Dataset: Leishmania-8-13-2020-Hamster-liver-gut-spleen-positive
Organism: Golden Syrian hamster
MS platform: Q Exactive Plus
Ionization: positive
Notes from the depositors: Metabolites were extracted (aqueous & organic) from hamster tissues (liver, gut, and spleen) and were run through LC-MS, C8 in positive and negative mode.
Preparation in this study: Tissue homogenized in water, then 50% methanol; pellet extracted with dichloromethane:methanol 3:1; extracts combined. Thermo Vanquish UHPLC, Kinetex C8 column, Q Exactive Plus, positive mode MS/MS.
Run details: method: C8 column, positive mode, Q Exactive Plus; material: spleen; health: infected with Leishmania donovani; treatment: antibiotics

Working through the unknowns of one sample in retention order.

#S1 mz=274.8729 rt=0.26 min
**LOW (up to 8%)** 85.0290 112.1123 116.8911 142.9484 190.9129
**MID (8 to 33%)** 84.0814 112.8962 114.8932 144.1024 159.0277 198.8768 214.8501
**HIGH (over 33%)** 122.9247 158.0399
Formula: undetermined. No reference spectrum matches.

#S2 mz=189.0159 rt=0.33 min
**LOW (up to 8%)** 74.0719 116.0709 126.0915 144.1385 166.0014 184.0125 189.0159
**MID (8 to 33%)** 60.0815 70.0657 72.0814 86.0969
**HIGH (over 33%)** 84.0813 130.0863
Formula: undetermined. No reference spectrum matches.

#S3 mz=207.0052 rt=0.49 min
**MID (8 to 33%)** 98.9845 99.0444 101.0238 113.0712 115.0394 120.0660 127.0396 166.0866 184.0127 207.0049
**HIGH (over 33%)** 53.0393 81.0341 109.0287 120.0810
Mass differences fit HPO3 to 127.0396, H3PO4 to 109.0287. Fragments with one fitting formula: 127.0396 C6H7O3+, 115.0394 C5H7O3+, 109.0287 C6H5O2+, 101.0238 C4H5O3+, 99.0444 C5H7O2+, 81.0341 C5H5O+, 53.0393 C4H5+. Formula: undetermined. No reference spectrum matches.

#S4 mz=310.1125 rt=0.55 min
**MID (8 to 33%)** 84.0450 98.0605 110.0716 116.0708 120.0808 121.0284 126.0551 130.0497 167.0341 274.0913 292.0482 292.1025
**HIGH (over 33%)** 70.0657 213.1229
Likely N-acetylneuraminate, CC(=O)NC1C(O)CC(O)(C(=O)O)OC1C(O)C(O)CO or a close isomer (C11H19NO9, [M+H]+). Class: Organooxygen compounds. (p = 0.83).
Candidates for C11H19NO9 [M+H]+, with the chance of each: N-acetylneuraminate, CC(=O)NC1C(O)CC(O)(C(=O)O)OC1C(O)C(O)CO: 0.45 | Aceneuramic acid, CC(=O)NC(C(O)CC(=O)C(=O)O)C(O)C(O)C(O)CO: 0.09 | CC(=O)NC(C(O)C(O)CO)C1OC(O)(C(=O)O)CC1O: 0.05 | not listed: 0.41
Peak assignments: 70.0657 C4H8N+ | 84.0450 C4H6NO+ | 98.0605 C5H8NO+ | 116.0708 C5H10NO2+ | 120.0808 C8H10N+ | 121.0284 C7H5O2+ | 126.0551 C6H8NO2+ | 130.0497 C5H8NO3+ | 167.0341 C8H7O4+ | 292.1025 C11H18NO8+ (H2O lost)

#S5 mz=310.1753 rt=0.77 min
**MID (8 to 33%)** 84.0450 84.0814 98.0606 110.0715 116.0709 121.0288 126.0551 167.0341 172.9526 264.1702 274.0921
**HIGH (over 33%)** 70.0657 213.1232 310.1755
[M+H]+ of C15H23N3O4; a weak lead is Pro-Pro-Pro, O=C(O)C1CCCN1C(=O)C1CCCN1C(=O)C1CCCN1 or something close to it. Class: Polypeptides. (p = 0.67).
Candidates for C15H23N3O4 [M+H]+, with the chance of each: Pro-Pro-Pro, O=C(O)C1CCCN1C(=O)C1CCCN1C(=O)C1CCCN1: 0.67 | not listed: 0.33
Peak assignments: 70.0657 C4H8N+ | 84.0450 C4H6NO+ | 84.0814 C5H10N+ | 98.0606 C5H8NO+ | 110.0715 C5H8N3+ | 116.0709 C5H10NO2+ | 121.0288 C7H5O2+ | 126.0551 C6H8NO2+ | 167.0341 C8H7O4+ | 213.1232 C10H17N2O3+ (C5H7NO lost) | 264.1702 C14H22N3O2+ (CH2O2 lost) | 310.1755 C15H24N3O4+ (precursor)

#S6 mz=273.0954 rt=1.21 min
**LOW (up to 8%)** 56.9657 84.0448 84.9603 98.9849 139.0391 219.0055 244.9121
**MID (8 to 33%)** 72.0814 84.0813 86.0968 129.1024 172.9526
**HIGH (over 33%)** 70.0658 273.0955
Ion formula probably C11H14N4NaO3+. Another ion of the same compound would help confirm this. (p = 0.71).
Peak assignments: 70.0658 C4H8N+ | 72.0814 C4H10N+ | 84.0448 C4H6NO+ | 84.0813 C5H10N+ | 86.0968 C5H12N+ | 139.0391 C7H7O3+ | 273.0955 C11H14N4NaO3+ (precursor)

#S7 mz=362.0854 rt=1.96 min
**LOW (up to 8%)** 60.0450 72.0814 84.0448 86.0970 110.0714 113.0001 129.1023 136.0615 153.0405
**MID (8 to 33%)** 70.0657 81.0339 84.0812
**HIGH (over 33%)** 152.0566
[M+H]+ of C11H16N5O7P; a weak lead is COP(=O)(O)OCC1OC(n2cnc3c(=O)[nH]c(N)nc32)CC1O or something close to it. (p = 0.51).
Candidates for C11H16N5O7P [M+H]+, with the chance of each: COP(=O)(O)OCC1OC(n2cnc3c(=O)[nH]c(N)nc32)CC1O: 0.23 | not listed: 0.77
Peak assignments: 60.0450 C2H6NO+ | 70.0657 C4H8N+ | 72.0814 C4H10N+ | 81.0339 C5H5O+ | 84.0448 C4H6NO+ | 84.0812 C5H10N+ | 86.0970 C5H12N+ | 110.0714 C5H8N3+ | 129.1023 C6H13N2O+

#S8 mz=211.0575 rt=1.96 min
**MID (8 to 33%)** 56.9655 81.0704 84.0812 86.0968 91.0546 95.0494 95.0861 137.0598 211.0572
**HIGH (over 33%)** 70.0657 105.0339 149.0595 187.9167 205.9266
Fragments with one fitting formula: 95.0494 C6H7O+, 81.0704 C6H9+. Formula: undetermined. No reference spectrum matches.

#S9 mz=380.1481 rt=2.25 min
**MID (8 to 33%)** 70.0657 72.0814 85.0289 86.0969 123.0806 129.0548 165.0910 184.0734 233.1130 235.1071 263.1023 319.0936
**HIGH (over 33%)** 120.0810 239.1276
Fragments with one fitting formula: 120.0810 C8H10N+, 86.0969 C5H12N+, 85.0289 C4H5O2+, 72.0814 C4H10N+, 70.0657 C4H8N+. Often a marker: 120.0810 (phenylalanine immonium), 70.0657 (proline immonium); isomers are possible. Formula candidates: C14H26N3O7S+ 0.28. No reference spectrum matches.

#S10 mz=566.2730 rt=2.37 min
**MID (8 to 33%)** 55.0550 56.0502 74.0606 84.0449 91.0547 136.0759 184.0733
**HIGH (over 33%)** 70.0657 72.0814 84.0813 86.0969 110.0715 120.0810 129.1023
Fragments with one fitting formula: 120.0810 C8H10N+, 110.0715 C5H8N3+, 91.0547 C7H7+, 86.0969 C5H12N+, 84.0813 C5H10N+, 84.0449 C4H6NO+, 74.0606 C3H8NO+, 72.0814 C4H10N+, 70.0657 C4H8N+, 56.0502 C3H6N+, 55.0550 C4H7+. Often a marker: 120.0810 (phenylalanine immonium), 110.0715 (histidine immonium), 91.0547 (benzyl or tropylium); isomers are possible. Formula: undetermined. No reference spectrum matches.

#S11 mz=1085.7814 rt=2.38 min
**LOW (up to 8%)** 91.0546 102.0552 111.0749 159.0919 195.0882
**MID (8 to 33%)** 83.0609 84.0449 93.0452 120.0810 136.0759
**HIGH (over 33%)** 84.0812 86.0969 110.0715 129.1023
Fragments with one fitting formula: 159.0919 C10H11N2+, 120.0810 C8H10N+, 110.0715 C5H8N3+, 102.0552 C4H8NO2+, 93.0452 C5H5N2+, 91.0546 C7H7+, 86.0969 C5H12N+, 84.0812 C5H10N+, 84.0449 C4H6NO+, 83.0609 C4H7N2+. Often a marker: 120.0810 (phenylalanine immonium), 110.0715 (histidine immonium), 86.0969 (leucine or isoleucine immonium); isomers are possible. Formula: undetermined. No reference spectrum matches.

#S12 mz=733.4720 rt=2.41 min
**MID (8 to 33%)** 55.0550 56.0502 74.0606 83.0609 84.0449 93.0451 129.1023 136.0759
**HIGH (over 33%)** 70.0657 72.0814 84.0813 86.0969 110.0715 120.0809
Fragments with one fitting formula: 120.0809 C8H10N+, 110.0715 C5H8N3+, 93.0451 C5H5N2+, 86.0969 C5H12N+, 84.0813 C5H10N+, 84.0449 C4H6NO+, 83.0609 C4H7N2+, 74.0606 C3H8NO+, 72.0814 C4H10N+, 70.0657 C4H8N+, 56.0502 C3H6N+, 55.0550 C4H7+. Often a marker: 120.0809 (phenylalanine immonium), 110.0715 (histidine immonium), 86.0969 (leucine or isoleucine immonium); isomers are possible. Formula: undetermined. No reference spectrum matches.

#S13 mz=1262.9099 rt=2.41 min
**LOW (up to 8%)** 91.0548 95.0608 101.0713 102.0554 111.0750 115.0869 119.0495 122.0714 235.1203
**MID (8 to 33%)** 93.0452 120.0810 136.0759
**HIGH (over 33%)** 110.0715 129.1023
Fragments with one fitting formula: 120.0810 C8H10N+, 110.0715 C5H8N3+, 95.0608 C5H7N2+, 93.0452 C5H5N2+, 91.0548 C7H7+. Often a marker: 120.0810 (phenylalanine immonium), 110.0715 (histidine immonium); isomers are possible. Formula: undetermined. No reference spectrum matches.

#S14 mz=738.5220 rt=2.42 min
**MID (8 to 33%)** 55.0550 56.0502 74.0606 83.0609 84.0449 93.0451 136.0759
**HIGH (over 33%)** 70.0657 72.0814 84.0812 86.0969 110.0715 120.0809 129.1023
Fragments with one fitting formula: 120.0809 C8H10N+, 110.0715 C5H8N3+, 93.0451 C5H5N2+, 86.0969 C5H12N+, 84.0812 C5H10N+, 84.0449 C4H6NO+, 83.0609 C4H7N2+, 74.0606 C3H8NO+, 72.0814 C4H10N+, 70.0657 C4H8N+, 56.0502 C3H6N+, 55.0550 C4H7+. Often a marker: 120.0809 (phenylalanine immonium), 110.0715 (histidine immonium), 86.0969 (leucine or isoleucine immonium); isomers are possible. Formula: undetermined. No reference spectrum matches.

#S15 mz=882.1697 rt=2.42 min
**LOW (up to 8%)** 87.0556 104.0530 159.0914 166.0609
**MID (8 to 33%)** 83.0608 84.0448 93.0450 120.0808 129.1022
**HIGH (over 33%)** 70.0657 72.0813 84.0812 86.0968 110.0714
Fragments with one fitting formula: 159.0914 C10H11N2+, 120.0808 C8H10N+, 110.0714 C5H8N3+, 93.0450 C5H5N2+, 87.0556 C3H7N2O+, 86.0968 C5H12N+, 84.0812 C5H10N+, 84.0448 C4H6NO+, 83.0608 C4H7N2+, 72.0813 C4H10N+, 70.0657 C4H8N+. Often a marker: 120.0808 (phenylalanine immonium), 110.0714 (histidine immonium), 86.0968 (leucine or isoleucine immonium); isomers are possible. Formula: undetermined. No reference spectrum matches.

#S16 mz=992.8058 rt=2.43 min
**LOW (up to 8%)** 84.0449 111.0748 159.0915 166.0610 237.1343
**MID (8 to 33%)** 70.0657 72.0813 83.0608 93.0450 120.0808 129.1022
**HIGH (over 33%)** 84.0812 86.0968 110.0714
Fragments with one fitting formula: 159.0915 C10H11N2+, 120.0808 C8H10N+, 110.0714 C5H8N3+, 93.0450 C5H5N2+, 86.0968 C5H12N+, 84.0812 C5H10N+, 84.0449 C4H6NO+, 83.0608 C4H7N2+, 72.0813 C4H10N+, 70.0657 C4H8N+. Often a marker: 120.0808 (phenylalanine immonium), 110.0714 (histidine immonium), 86.0968 (leucine or isoleucine immonium); isomers are possible. Formula: undetermined. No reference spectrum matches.

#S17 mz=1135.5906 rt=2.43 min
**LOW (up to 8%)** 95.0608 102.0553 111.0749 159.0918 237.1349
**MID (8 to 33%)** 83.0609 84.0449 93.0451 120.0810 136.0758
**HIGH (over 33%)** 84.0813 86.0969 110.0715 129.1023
Fragments with one fitting formula: 159.0918 C10H11N2+, 120.0810 C8H10N+, 110.0715 C5H8N3+, 102.0553 C4H8NO2+, 95.0608 C5H7N2+, 93.0451 C5H5N2+, 86.0969 C5H12N+, 84.0813 C5H10N+, 84.0449 C4H6NO+, 83.0609 C4H7N2+. Often a marker: 120.0810 (phenylalanine immonium), 110.0715 (histidine immonium), 86.0969 (leucine or isoleucine immonium); isomers are possible. Formula: undetermined. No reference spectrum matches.

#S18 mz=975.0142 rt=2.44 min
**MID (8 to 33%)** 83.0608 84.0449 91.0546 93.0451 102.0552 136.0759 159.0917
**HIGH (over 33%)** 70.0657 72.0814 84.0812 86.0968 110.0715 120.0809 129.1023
Fragments with one fitting formula: 159.0917 C10H11N2+, 120.0809 C8H10N+, 110.0715 C5H8N3+, 102.0552 C4H8NO2+, 93.0451 C5H5N2+, 91.0546 C7H7+, 86.0968 C5H12N+, 84.0812 C5H10N+, 84.0449 C4H6NO+, 83.0608 C4H7N2+, 72.0814 C4H10N+, 70.0657 C4H8N+. Often a marker: 120.0809 (phenylalanine immonium), 110.0715 (histidine immonium), 86.0968 (leucine or isoleucine immonium); isomers are possible. Formula: undetermined. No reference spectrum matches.

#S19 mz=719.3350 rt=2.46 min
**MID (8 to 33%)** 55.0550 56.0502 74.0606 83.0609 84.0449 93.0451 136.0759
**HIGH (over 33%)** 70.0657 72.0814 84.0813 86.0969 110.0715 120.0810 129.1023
Fragments with one fitting formula: 120.0810 C8H10N+, 110.0715 C5H8N3+, 93.0451 C5H5N2+, 86.0969 C5H12N+, 84.0813 C5H10N+, 84.0449 C4H6NO+, 83.0609 C4H7N2+, 74.0606 C3H8NO+, 72.0814 C4H10N+, 70.0657 C4H8N+, 56.0502 C3H6N+, 55.0550 C4H7+. Often a marker: 120.0810 (phenylalanine immonium), 110.0715 (histidine immonium), 86.0969 (leucine or isoleucine immonium); isomers are possible. Formula: undetermined. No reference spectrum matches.

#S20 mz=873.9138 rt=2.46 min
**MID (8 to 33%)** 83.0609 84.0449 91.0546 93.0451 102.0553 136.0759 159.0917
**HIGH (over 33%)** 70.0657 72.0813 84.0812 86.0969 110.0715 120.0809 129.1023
Fragments with one fitting formula: 159.0917 C10H11N2+, 120.0809 C8H10N+, 110.0715 C5H8N3+, 102.0553 C4H8NO2+, 93.0451 C5H5N2+, 91.0546 C7H7+, 86.0969 C5H12N+, 84.0812 C5H10N+, 84.0449 C4H6NO+, 83.0609 C4H7N2+, 72.0813 C4H10N+, 70.0657 C4H8N+. Often a marker: 120.0809 (phenylalanine immonium), 110.0715 (histidine immonium), 86.0969 (leucine or isoleucine immonium); isomers are possible. Formula: undetermined. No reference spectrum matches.

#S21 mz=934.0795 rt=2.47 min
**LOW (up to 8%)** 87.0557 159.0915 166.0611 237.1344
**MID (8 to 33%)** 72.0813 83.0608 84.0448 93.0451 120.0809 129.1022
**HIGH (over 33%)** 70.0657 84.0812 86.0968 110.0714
Fragments with one fitting formula: 159.0915 C10H11N2+, 120.0809 C8H10N+, 110.0714 C5H8N3+, 93.0451 C5H5N2+, 87.0557 C3H7N2O+, 86.0968 C5H12N+, 84.0812 C5H10N+, 84.0448 C4H6NO+, 83.0608 C4H7N2+, 72.0813 C4H10N+, 70.0657 C4H8N+. Often a marker: 120.0809 (phenylalanine immonium), 110.0714 (histidine immonium), 86.0968 (leucine or isoleucine immonium); isomers are possible. Formula: undetermined. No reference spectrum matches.

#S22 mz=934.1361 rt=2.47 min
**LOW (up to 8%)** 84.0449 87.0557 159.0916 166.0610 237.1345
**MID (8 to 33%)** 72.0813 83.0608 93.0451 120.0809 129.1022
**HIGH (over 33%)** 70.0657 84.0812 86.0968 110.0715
Fragments with one fitting formula: 159.0916 C10H11N2+, 120.0809 C8H10N+, 110.0715 C5H8N3+, 93.0451 C5H5N2+, 87.0557 C3H7N2O+, 86.0968 C5H12N+, 84.0812 C5H10N+, 84.0449 C4H6NO+, 83.0608 C4H7N2+, 72.0813 C4H10N+, 70.0657 C4H8N+. Often a marker: 120.0809 (phenylalanine immonium), 110.0715 (histidine immonium), 86.0968 (leucine or isoleucine immonium); isomers are possible. Formula: undetermined. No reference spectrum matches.

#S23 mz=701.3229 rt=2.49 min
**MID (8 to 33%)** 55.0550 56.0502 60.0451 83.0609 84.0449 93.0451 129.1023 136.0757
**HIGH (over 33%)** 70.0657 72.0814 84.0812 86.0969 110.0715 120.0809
Fragments with one fitting formula: 120.0809 C8H10N+, 110.0715 C5H8N3+, 93.0451 C5H5N2+, 86.0969 C5H12N+, 84.0812 C5H10N+, 84.0449 C4H6NO+, 83.0609 C4H7N2+, 72.0814 C4H10N+, 70.0657 C4H8N+, 60.0451 C2H6NO+, 56.0502 C3H6N+, 55.0550 C4H7+. Often a marker: 120.0809 (phenylalanine immonium), 110.0715 (histidine immonium), 86.0969 (leucine or isoleucine immonium); isomers are possible. Formula: undetermined. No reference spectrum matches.

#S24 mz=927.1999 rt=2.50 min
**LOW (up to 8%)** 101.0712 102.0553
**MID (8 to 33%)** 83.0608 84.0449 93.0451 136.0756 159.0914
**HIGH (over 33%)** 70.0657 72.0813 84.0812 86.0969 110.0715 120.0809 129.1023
Fragments with one fitting formula: 159.0914 C10H11N2+, 120.0809 C8H10N+, 110.0715 C5H8N3+, 102.0553 C4H8NO2+, 101.0712 C4H9N2O+, 93.0451 C5H5N2+, 86.0969 C5H12N+, 84.0812 C5H10N+, 84.0449 C4H6NO+, 83.0608 C4H7N2+, 72.0813 C4H10N+, 70.0657 C4H8N+. Often a marker: 120.0809 (phenylalanine immonium), 110.0715 (histidine immonium), 86.0969 (leucine or isoleucine immonium); isomers are possible. Formula: undetermined. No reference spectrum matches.

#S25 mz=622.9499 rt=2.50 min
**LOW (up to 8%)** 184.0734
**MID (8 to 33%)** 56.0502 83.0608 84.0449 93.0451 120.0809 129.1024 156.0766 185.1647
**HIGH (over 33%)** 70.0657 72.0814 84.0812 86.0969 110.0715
Fragments with one fitting formula: 156.0766 C6H10N3O2+, 120.0809 C8H10N+, 110.0715 C5H8N3+, 93.0451 C5H5N2+, 86.0969 C5H12N+, 84.0812 C5H10N+, 84.0449 C4H6NO+, 83.0608 C4H7N2+, 72.0814 C4H10N+, 70.0657 C4H8N+, 56.0502 C3H6N+. Often a marker: 120.0809 (phenylalanine immonium), 110.0715 (histidine immonium), 84.0812 (lysine or pipecolate immonium); isomers are possible. Formula: undetermined. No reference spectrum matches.

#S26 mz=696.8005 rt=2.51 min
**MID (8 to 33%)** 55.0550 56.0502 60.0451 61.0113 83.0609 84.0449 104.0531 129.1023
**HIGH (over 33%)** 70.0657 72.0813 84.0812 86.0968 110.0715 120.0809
Fragments with one fitting formula: 120.0809 C8H10N+, 110.0715 C5H8N3+, 86.0968 C5H12N+, 84.0812 C5H10N+, 84.0449 C4H6NO+, 83.0609 C4H7N2+, 72.0813 C4H10N+, 70.0657 C4H8N+, 60.0451 C2H6NO+, 56.0502 C3H6N+, 55.0550 C4H7+. Often a marker: 120.0809 (phenylalanine immonium), 110.0715 (histidine immonium), 86.0968 (leucine or isoleucine immonium); isomers are possible. Formula: undetermined. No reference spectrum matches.

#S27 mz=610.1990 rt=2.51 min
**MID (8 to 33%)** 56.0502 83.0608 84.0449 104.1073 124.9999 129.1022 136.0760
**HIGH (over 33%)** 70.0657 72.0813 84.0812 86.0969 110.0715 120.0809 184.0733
Fragments with one fitting formula: 120.0809 C8H10N+, 110.0715 C5H8N3+, 104.1073 C5H14NO+, 86.0969 C5H12N+, 84.0812 C5H10N+, 84.0449 C4H6NO+, 83.0608 C4H7N2+, 72.0813 C4H10N+, 70.0657 C4H8N+, 56.0502 C3H6N+. Often a marker: 120.0809 (phenylalanine immonium), 110.0715 (histidine immonium), 104.1073 (choline); isomers are possible. Formula: undetermined. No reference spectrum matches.

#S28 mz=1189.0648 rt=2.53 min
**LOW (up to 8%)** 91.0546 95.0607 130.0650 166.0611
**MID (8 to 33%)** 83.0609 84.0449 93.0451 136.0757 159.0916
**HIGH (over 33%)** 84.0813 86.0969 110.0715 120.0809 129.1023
Fragments with one fitting formula: 159.0916 C10H11N2+, 130.0650 C9H8N+, 120.0809 C8H10N+, 110.0715 C5H8N3+, 95.0607 C5H7N2+, 93.0451 C5H5N2+, 91.0546 C7H7+, 86.0969 C5H12N+, 84.0813 C5H10N+, 84.0449 C4H6NO+, 83.0609 C4H7N2+. Often a marker: 120.0809 (phenylalanine immonium), 110.0715 (histidine immonium), 84.0813 (lysine or pipecolate immonium); isomers are possible. Formula: undetermined. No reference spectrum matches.

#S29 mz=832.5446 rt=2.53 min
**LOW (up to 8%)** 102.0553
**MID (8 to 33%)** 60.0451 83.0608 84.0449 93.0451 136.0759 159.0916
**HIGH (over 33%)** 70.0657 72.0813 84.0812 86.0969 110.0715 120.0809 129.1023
Fragments with one fitting formula: 159.0916 C10H11N2+, 120.0809 C8H10N+, 110.0715 C5H8N3+, 102.0553 C4H8NO2+, 93.0451 C5H5N2+, 86.0969 C5H12N+, 84.0812 C5H10N+, 84.0449 C4H6NO+, 83.0608 C4H7N2+, 72.0813 C4H10N+, 70.0657 C4H8N+, 60.0451 C2H6NO+. Often a marker: 120.0809 (phenylalanine immonium), 110.0715 (histidine immonium), 84.0812 (lysine or pipecolate immonium); isomers are possible. Formula: undetermined. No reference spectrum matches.
